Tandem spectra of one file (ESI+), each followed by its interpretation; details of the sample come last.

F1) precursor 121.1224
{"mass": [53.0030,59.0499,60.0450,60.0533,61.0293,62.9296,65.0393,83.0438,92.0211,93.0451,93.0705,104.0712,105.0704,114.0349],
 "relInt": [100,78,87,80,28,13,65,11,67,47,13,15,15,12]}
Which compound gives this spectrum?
No confident formula. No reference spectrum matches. Retention time: 8.7 min.

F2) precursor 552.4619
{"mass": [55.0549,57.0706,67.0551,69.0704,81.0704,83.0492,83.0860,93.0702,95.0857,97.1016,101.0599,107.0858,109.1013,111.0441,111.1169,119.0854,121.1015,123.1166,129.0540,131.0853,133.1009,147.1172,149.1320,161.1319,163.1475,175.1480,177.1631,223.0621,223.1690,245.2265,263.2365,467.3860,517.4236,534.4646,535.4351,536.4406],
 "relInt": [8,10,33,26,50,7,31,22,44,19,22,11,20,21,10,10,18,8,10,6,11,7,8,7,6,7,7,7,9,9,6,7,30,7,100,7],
 "label": ["C4H7+","C4H9+","C5H7+","C5H9+","C6H9+","C5H7O+","C6H11+","C7H9+","C7H11+","C7H13+","C5H9O2+","C8H11+","C8H13+","C6H7O2+","C8H15+","C9H11+","C9H13+","C9H15+","C6H9O3+","C10H11+","C10H13+","C11H15+","C11H17+","C12H17+","","C13H19+","","","C14H23O2+","C18H29+","","","","","",""]}
Identity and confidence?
Ion formula probably C33H62NO5+. Retention time: 8.7 min.

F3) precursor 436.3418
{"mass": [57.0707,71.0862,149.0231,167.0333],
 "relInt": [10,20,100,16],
 "label": ["C4H9+","C5H11+","C8H5O3+",""]}
Which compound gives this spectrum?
Ion C26H46NO4+, likely [M+NH4]+ of C26H42O4; structure open. Retention time: 8.7 min.
Possible structures for C26H42O4 [M+NH4]+ (probability): 11% Dinonyl phthalate, CCCCCCCCCOC(=O)c1ccccc1C(=O)OCCCCCCCCC; 5% Octyl decyl phthalate, CCCCCCCCCCOC(=O)c1ccccc1C(=O)OCCCCCCCC; 4% 1-O-heptyl 2-O-undecyl benzene-1,2-dicarboxylate, CCCCCCCCCCCOC(=O)c1ccccc1C(=O)OCCCCCCC; 3% bis(2-ethylheptyl) benzene-1,2-dicarboxylate, CCCCCC(CC)COC(=O)c1ccccc1C(=O)OCC(CC)CCCCC; 77% none of these

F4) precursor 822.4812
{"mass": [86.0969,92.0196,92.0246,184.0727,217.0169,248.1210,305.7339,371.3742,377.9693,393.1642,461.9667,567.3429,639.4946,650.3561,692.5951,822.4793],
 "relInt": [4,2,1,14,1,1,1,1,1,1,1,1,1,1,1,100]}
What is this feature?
Small ions: 92.0246 C4H2N3+, 86.0969 C5H12N+. No confident formula. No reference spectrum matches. Retention time: 8.7 min.

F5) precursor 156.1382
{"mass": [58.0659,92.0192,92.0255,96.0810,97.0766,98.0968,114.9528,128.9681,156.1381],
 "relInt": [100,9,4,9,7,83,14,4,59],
 "label": ["C3H8N+ (loss of C6H10O)","","","C6H10N+ (loss of C3H8O)","","C6H12N+ (loss of C3H6O)","","","C9H18NO+ precursor"]}
Identity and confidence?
[M+H]+ of C9H17NO; best candidate, uncertain: Triacetonamine, CC1(C)CC(=O)CC(C)(C)N1. Retention time: 8.7 min.
Possible structures for C9H17NO [M+H]+ (probability): 66% Triacetonamine, CC1(C)CC(=O)CC(C)(C)N1; 34% none of these

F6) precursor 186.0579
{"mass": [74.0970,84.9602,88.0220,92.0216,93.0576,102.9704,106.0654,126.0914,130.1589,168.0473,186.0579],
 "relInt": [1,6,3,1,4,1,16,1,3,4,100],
 "label": ["","","C3H6NS+ (loss of C5H6O2)","","C6H7N+•","","C7H8N+ (loss of CH4O2S)","C7H12NO+ (loss of COS)","","C8H10NOS+ (loss of H2O)","C8H12NO2S+ precursor"]}
Which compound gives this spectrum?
Ion formula probably C8H12NO2S+. Retention time: 8.7 min.

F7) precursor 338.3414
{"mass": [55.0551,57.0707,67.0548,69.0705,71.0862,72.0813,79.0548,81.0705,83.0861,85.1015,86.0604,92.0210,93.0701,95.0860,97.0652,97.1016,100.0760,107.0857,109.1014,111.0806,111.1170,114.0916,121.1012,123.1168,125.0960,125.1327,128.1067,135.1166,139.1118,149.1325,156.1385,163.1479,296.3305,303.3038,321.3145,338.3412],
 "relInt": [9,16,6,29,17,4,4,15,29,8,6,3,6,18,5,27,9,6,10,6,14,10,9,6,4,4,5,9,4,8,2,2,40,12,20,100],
 "label": ["C4H7+","C4H9+","C5H7+","C5H9+","C5H11+","C4H10N+","C6H7+","C6H9+","C6H11+","C6H13+","C4H8NO+","","C7H9+","C7H11+","C6H9O+","C7H13+","C5H10NO+","C8H11+","C8H13+","C7H11O+","C8H15+","C6H12NO+","C9H13+","C9H15+","C8H13O+","C9H17+","C7H14NO+","C10H15+","C9H15O+ (loss of C13H29N)","C11H17+ (loss of C11H27NO)","C9H18NO+ (loss of C13H26)","C12H19+ (loss of C10H25NO)","","","","C22H44NO+ precursor"]}
Annotation?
Ion C22H44NO+, likely [M+H]+ of C22H43NO; structure open. Retention time: 8.8 min.

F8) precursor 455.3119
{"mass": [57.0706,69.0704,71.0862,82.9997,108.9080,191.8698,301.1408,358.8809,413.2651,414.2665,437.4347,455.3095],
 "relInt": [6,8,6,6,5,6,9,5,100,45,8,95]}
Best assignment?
Small ions: 71.0862 C5H11+, 69.0704 C5H9+. No confident formula. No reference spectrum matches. Retention time: 8.6 min.

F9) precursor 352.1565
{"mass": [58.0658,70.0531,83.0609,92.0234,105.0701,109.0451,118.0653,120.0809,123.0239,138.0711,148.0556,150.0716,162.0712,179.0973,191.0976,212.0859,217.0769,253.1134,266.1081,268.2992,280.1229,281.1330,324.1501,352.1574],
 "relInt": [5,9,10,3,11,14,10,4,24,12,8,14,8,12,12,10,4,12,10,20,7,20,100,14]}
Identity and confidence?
Small ions: 118.0653 C8H8N+, 105.0701 C8H9+, 83.0609 C4H7N2+. No confident formula. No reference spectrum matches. Retention time: 8.7 min.

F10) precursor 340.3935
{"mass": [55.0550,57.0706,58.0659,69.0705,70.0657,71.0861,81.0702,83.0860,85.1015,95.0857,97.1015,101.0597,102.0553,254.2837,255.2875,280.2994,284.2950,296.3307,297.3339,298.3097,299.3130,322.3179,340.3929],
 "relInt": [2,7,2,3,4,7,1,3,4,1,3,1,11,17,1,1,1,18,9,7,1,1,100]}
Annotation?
Ion formula probably C23H50N+. Retention time: 8.8 min.

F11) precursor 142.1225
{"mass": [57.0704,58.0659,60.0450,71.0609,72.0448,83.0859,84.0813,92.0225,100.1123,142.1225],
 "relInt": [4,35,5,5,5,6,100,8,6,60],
 "label": ["C4H9+ (loss of C4H7NO)","C3H8N+ (loss of C5H8O)","C2H6NO+ (loss of C6H10)","","C3H6NO+ (loss of C5H10)","C6H11+ (loss of C2H5NO)","C5H10N+ (loss of C3H6O)","","C6H14N+ (loss of C2H2O)","C8H16NO+ precursor"]}
Which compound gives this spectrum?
Ion C8H16NO+, likely [M+H]+ of C8H15NO; structure open. Retention time: 8.7 min.

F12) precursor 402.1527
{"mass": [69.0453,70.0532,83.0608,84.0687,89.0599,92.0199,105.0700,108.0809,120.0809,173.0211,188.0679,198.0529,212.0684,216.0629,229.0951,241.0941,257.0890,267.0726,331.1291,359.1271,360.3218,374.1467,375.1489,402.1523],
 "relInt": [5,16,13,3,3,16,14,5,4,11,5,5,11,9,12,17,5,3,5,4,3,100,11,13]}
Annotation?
Small ions: 108.0809 C7H10N+, 105.0700 C8H9+, 83.0608 C4H7N2+, 69.0453 C3H5N2+. No confident formula. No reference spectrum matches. Retention time: 8.7 min.

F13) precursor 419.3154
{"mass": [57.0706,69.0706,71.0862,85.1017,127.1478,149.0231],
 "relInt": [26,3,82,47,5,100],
 "label": ["C4H9+","","C5H11+","C6H13+","C9H19+","C8H5O3+"]}
Annotation?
Ion C26H43O4+, likely [M+H]+ of C26H42O4; structure open. Class: Benzene and substituted derivatives. Retention time: 8.7 min.
Possible structures for C26H42O4 [M+H]+ (probability): 30% Diisononyl phthalate, CC(C)CCCCCCOC(=O)c1ccccc1C(=O)OCCCCCCC(C)C; 5% Bis(3,5,5-trimethylhexyl) phthalate, CC(CCOC(=O)c1ccccc1C(=O)OCCC(C)CC(C)(C)C)CC(C)(C)C; 3% bis(2,4-dimethylheptyl) benzene-1,2-dicarboxylate, CCCC(C)CC(C)COC(=O)c1ccccc1C(=O)OCC(C)CC(C)CCC; 62% none of these

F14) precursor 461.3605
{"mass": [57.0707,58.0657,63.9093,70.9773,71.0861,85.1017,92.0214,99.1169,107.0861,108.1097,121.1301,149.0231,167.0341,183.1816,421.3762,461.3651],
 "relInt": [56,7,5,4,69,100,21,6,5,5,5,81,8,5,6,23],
 "label": ["C4H9+","","","","C5H11+","C6H13+","","C7H15+","C8H11+","","","C8H5O3+","C8H7O4+","","","C29H49O4+ precursor"]}
Best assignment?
[M+H]+ of C29H48O4; a weak lead is CC(C)CCCCCCCCOC(=O)c1ccccc1C(=O)OCCCCCCCC(C)C or something close to it. Retention time: 8.6 min.
Possible structures for C29H48O4 [M+H]+ (probability): 16% CC(C)CCCCCCCCOC(=O)c1ccccc1C(=O)OCCCCCCCC(C)C; 8% 1-O-decyl 2-O-undecyl benzene-1,2-dicarboxylate, CCCCCCCCCCCOC(=O)c1ccccc1C(=O)OCCCCCCCCCC; 5% CC(C)CCCCCCCCCCOC(=O)c1ccccc1C(=O)OCCCCCC(C)C; 4% 1-O-decyl 2-O-(9-methyldecyl) benzene-1,2-dicarboxylate, CCCCCCCCCCOC(=O)c1ccccc1C(=O)OCCCCCCCCC(C)C; 3% 2-O-(8-methylnonyl) 1-O-undecyl benzene-1,2-dicarboxylate, CCCCCCCCCCCOC(=O)c1ccccc1C(=O)OCCCCCCCC(C)C; 64% none of these

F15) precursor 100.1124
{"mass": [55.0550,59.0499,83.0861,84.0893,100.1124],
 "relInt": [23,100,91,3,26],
 "label": ["C4H7+ (loss of C2H7N)","","C6H11+ (loss of NH3)","","C6H14N+ precursor"]}
Annotation?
Composition C6H14N+; not identified further. Retention time: 8.7 min.

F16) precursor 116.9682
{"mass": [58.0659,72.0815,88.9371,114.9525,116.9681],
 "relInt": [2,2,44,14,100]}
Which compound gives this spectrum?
Reads as inorganic or metal-containing ion. Retention time: 8.7 min.

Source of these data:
Organism or sample type: Homo sapiens
MS platform: Q-Exactive MS
Study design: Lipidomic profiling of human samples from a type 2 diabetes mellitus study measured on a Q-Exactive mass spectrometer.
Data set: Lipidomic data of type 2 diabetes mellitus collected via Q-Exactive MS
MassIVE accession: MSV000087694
